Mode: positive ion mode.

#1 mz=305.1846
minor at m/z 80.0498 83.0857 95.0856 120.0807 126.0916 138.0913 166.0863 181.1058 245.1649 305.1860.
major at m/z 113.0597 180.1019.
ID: Tentative composition C17H25N2O3+. A better scan would help confirm this. tR 6.0 min.
Annotated peaks: m/z 113.0597 C6H9O2+; m/z 126.0916 C7H12NO+; m/z 138.0913 C8H12NO+; m/z 166.0863 C9H12NO2+; m/z 180.1019 C10H14NO2+; m/z 305.1860 C17H25N2O3+ (precursor)

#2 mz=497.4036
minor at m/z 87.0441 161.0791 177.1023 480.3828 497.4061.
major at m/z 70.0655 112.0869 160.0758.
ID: Fragments with one fitting formula: 87.0441 C4H7O2+, 70.0655 C4H8N+. Commonly read as 70.0655 (proline immonium), though other structures fit. Tentative formulas, best first: C27H53N4O4+ (score 0.09, explains 97%). tR 6.0 min.

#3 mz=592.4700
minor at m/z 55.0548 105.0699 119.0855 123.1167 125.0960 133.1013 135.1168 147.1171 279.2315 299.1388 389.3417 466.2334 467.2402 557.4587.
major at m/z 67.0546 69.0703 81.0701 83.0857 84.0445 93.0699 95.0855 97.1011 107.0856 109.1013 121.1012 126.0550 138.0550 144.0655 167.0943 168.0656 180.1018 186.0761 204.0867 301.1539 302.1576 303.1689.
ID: Fragments with one fitting formula: 147.1171 C11H15+, 144.0655 C6H10NO3+, 135.1168 C10H15+, 133.1013 C10H13+, 123.1167 C9H15+, 119.0855 C9H11+, 109.1013 C8H13+, 107.0856 C8H11+, 105.0699 C8H9+, 97.1011 C7H13+, 95.0855 C7H11+, 93.0699 C7H9+, 84.0445 C4H6NO+, 83.0857 C6H11+, 81.0701 C6H9+, 69.0703 C5H9+, 67.0546 C5H7+, 55.0548 C4H7+. Tentative formulas, best first: C32H67NO6P+ (score 0.33, explains 100%). tR 6.0 min.

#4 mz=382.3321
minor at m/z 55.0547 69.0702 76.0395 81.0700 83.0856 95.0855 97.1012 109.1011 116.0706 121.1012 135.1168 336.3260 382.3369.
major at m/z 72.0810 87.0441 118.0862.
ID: A weak lead: FA 18:1 amide of valine, C23H43NO3, [M+H]+. tR 5.7 min.
Annotated peaks: m/z 55.0547 C4H7+; m/z 72.0810 C4H10N+; m/z 81.0700 C6H9+; m/z 87.0441 C4H7O2+; m/z 95.0855 C7H11+; m/z 118.0862 C5H12NO2+

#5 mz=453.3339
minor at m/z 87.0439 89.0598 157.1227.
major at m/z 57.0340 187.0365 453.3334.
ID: Tentative composition C28H46NaO3+. Another ion of the same compound would help confirm this. tR 6.6 min.
Annotated peaks: m/z 57.0340 C3H5O+; m/z 187.0365 C9H8NaO3+; m/z 453.3334 C28H46NaO3+ (precursor)

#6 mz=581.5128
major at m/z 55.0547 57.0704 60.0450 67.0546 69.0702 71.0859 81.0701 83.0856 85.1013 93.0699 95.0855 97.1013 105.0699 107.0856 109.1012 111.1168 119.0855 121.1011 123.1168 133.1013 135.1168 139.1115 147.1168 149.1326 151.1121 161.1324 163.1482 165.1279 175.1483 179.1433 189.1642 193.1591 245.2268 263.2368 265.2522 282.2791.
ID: Tentative composition C36H69O5+. tR 6.8 min.
Annotated peaks: m/z 55.0547 C4H7+; m/z 57.0704 C4H9+; m/z 67.0546 C5H7+; m/z 69.0702 C5H9+; m/z 71.0859 C5H11+; m/z 81.0701 C6H9+; m/z 83.0856 C6H11+; m/z 85.1013 C6H13+; m/z 93.0699 C7H9+; m/z 95.0855 C7H11+; m/z 97.1013 C7H13+; m/z 105.0699 C8H9+; m/z 107.0856 C8H11+; m/z 109.1012 C8H13+; m/z 111.1168 C8H15+; m/z 119.0855 C9H11+; m/z 123.1168 C9H15+; m/z 133.1013 C10H13+; m/z 135.1168 C10H15+; m/z 139.1115 C9H15O+; m/z 147.1168 C11H15+; m/z 149.1326 C11H17+; m/z 151.1121 C10H15O+; m/z 161.1324 C12H17+; m/z 163.1482 C12H19+; m/z 165.1279 C11H17O+; m/z 175.1483 C13H19+; m/z 179.1433 C12H19O+; m/z 189.1642 C14H21+; m/z 193.1591 C13H21O+; m/z 245.2268 C18H29+; m/z 263.2368 C18H31O+; m/z 265.2522 C18H33O+

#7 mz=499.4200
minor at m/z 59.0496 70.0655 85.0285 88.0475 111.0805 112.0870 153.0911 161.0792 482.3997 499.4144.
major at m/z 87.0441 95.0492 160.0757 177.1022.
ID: Fragments with one fitting formula: 87.0441 C4H7O2+, 70.0655 C4H8N+, 59.0496 C3H7O+. Tentative formulas, best first: C27H55N4O4+ (score 0.25, explains 91%). tR 6.3 min.

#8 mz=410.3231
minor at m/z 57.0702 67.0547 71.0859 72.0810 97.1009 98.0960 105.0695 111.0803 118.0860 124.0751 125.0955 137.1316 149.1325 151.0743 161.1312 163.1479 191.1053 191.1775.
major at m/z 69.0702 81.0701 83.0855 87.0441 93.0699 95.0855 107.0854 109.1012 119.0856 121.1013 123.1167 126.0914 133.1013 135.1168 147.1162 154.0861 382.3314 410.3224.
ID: Fragments with one fitting formula: 163.1479 C12H19+, 149.1325 C11H17+, 135.1168 C10H15+, 133.1013 C10H13+, 123.1167 C9H15+, 119.0856 C9H11+, 118.0860 C5H12NO2+, 109.1012 C8H13+, 107.0854 C8H11+, 105.0695 C8H9+, 98.0960 C6H12N+, 97.1009 C7H13+, 95.0855 C7H11+, 93.0699 C7H9+, 87.0441 C4H7O2+, 83.0855 C6H11+, 81.0701 C6H9+, 72.0810 C4H10N+, 71.0859 C5H11+, 69.0702 C5H9+, 67.0547 C5H7+, 57.0702 C4H9+. Tentative formulas, best first: C24H44NO4+ (score 0.43, explains 100%). tR 5.9 min.

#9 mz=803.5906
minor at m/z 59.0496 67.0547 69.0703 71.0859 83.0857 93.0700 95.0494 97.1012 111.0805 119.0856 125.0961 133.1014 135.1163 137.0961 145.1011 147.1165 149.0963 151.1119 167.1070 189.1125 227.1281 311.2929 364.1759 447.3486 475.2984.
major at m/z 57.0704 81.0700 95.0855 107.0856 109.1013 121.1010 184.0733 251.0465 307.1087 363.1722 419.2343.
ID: Fragments with one fitting formula: 147.1165 C11H15+, 145.1011 C11H13+, 135.1163 C10H15+, 133.1014 C10H13+, 119.0856 C9H11+, 109.1013 C8H13+, 107.0856 C8H11+, 97.1012 C7H13+, 95.0855 C7H11+, 93.0700 C7H9+, 83.0857 C6H11+, 81.0700 C6H9+, 71.0859 C5H11+, 69.0703 C5H9+, 67.0547 C5H7+, 59.0496 C3H7O+, 57.0704 C4H9+. tR 5.8 min.

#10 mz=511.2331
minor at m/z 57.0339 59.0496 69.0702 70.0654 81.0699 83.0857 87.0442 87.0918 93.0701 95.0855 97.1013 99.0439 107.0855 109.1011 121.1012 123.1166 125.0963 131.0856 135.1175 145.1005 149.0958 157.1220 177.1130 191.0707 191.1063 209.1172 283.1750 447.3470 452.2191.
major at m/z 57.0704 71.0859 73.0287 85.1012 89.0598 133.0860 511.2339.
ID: Fragments with one fitting formula: 135.1175 C10H15+, 131.0856 C10H11+, 123.1166 C9H15+, 109.1011 C8H13+, 107.0855 C8H11+, 97.1013 C7H13+, 95.0855 C7H11+, 93.0701 C7H9+, 89.0598 C4H9O2+, 87.0918 C4H11N2+, 87.0442 C4H7O2+, 85.1012 C6H13+, 83.0857 C6H11+, 81.0699 C6H9+, 73.0287 C3H5O2+, 71.0859 C5H11+, 70.0654 C4H8N+, 69.0702 C5H9+, 59.0496 C3H7O+, 57.0704 C4H9+, 57.0339 C3H5O+. Commonly read as 89.0598 (polyethylene glycol unit), though other structures fit. tR 6.2 min.

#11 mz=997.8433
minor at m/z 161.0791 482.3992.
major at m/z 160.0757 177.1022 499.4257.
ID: Likely N-behenoyl-5-hydroxytryptamide, CCCCCCCCCCCCCCCCCCCCCC(=O)NCCc1c[nH]c2ccc(O)cc12 or a close isomer (C32H54N2O2, [2M+H]+). Another ion of the same compound would help confirm this. tR 6.2 min.
Annotated peaks: m/z 160.0757 C10H10NO+; m/z 177.1022 C10H13N2O+

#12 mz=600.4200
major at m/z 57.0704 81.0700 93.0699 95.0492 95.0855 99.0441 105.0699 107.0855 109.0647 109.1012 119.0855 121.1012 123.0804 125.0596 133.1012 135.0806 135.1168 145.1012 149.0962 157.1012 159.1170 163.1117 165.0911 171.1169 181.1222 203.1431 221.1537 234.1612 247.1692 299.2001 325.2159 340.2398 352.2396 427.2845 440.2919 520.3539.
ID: Fragments with one fitting formula: 171.1169 C13H15+, 159.1170 C12H15+, 157.1012 C12H13+, 145.1012 C11H13+, 135.1168 C10H15+, 133.1012 C10H13+, 119.0855 C9H11+, 109.1012 C8H13+, 107.0855 C8H11+, 105.0699 C8H9+, 95.0855 C7H11+, 93.0699 C7H9+, 81.0700 C6H9+, 57.0704 C4H9+. tR 5.8 min.

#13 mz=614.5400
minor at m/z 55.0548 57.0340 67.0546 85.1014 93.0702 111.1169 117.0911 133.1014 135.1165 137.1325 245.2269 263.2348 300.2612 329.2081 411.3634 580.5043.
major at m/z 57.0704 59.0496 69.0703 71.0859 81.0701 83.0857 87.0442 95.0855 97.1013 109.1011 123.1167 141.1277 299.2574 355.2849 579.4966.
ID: Fragments with one fitting formula: 123.1167 C9H15+, 111.1169 C8H15+, 109.1011 C8H13+, 97.1013 C7H13+, 95.0855 C7H11+, 87.0442 C4H7O2+, 83.0857 C6H11+, 81.0701 C6H9+, 71.0859 C5H11+, 69.0703 C5H9+, 67.0546 C5H7+, 59.0496 C3H7O+, 57.0704 C4H9+, 57.0340 C3H5O+. tR 6.9 min.

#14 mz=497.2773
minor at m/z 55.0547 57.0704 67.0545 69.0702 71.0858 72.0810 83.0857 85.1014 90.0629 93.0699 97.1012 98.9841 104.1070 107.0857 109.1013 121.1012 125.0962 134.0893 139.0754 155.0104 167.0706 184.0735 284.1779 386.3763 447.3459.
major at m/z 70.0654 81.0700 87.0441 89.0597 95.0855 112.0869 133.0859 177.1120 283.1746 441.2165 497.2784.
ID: Precursor loses C4H8 to 441.2165. Fragments with one fitting formula: 109.1013 C8H13+, 107.0857 C8H11+, 97.1012 C7H13+, 95.0855 C7H11+, 93.0699 C7H9+, 89.0597 C4H9O2+, 87.0441 C4H7O2+, 83.0857 C6H11+, 81.0700 C6H9+, 71.0858 C5H11+, 70.0654 C4H8N+, 69.0702 C5H9+, 57.0704 C4H9+. Commonly read as 89.0597 (polyethylene glycol unit), 70.0654 (proline immonium), though other structures fit. tR 5.7 min.

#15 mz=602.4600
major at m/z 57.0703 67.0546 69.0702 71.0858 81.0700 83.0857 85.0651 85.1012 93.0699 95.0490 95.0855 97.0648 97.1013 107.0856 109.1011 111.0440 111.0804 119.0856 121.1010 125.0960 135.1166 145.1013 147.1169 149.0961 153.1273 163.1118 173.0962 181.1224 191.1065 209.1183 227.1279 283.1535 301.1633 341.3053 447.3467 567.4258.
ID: Tentative composition C33H64NO8+. tR 5.9 min.
Annotated peaks: m/z 57.0703 C4H9+; m/z 67.0546 C5H7+; m/z 69.0702 C5H9+; m/z 71.0858 C5H11+; m/z 81.0700 C6H9+; m/z 83.0857 C6H11+; m/z 85.0651 C5H9O+; m/z 85.1012 C6H13+; m/z 93.0699 C7H9+; m/z 95.0490 C6H7O+; m/z 95.0855 C7H11+; m/z 97.0648 C6H9O+; m/z 97.1013 C7H13+; m/z 107.0856 C8H11+; m/z 109.1011 C8H13+; m/z 111.0440 C6H7O2+; m/z 111.0804 C7H11O+; m/z 119.0856 C9H11+; m/z 135.1166 C10H15+; m/z 145.1013 C11H13+; m/z 147.1169 C11H15+; m/z 149.0961 C10H13O+; m/z 153.1273 C10H17O+; m/z 163.1118 C11H15O+; m/z 173.0962 C12H13O+; m/z 181.1224 C11H17O2+; m/z 191.1065 C12H15O2+; m/z 209.1183 C12H17O3+; m/z 227.1279 C12H19O4+; m/z 283.1535 C15H23O5+; m/z 301.1633 C15H25O6+; m/z 341.3053 C21H41O3+; m/z 567.4258 C33H59O7+ (H2O + NH3 lost)

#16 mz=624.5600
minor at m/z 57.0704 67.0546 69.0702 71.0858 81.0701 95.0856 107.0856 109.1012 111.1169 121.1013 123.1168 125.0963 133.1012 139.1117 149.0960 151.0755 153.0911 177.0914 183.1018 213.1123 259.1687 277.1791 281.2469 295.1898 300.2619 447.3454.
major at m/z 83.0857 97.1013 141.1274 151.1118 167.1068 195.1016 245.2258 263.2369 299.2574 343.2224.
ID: Fragments with one fitting formula: 133.1012 C10H13+, 123.1168 C9H15+, 111.1169 C8H15+, 109.1012 C8H13+, 107.0856 C8H11+, 97.1013 C7H13+, 95.0856 C7H11+, 83.0857 C6H11+, 81.0701 C6H9+, 71.0858 C5H11+, 69.0702 C5H9+, 57.0704 C4H9+. Tentative formulas, best first: C38H74NO5+ (score 0.35, explains 95%). tR 7.0 min.

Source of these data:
Sample origin: Homo sapiens
Acquired on: Q Exactive
Clinical group: healthy
Method: C18 positive ESI, Q Exactive
Extract: ethanol-water (9:1)
Material: feces
Study: Amerindians UrbanizationGradient
Keywords: feces, urine, skin, urban
MassIVE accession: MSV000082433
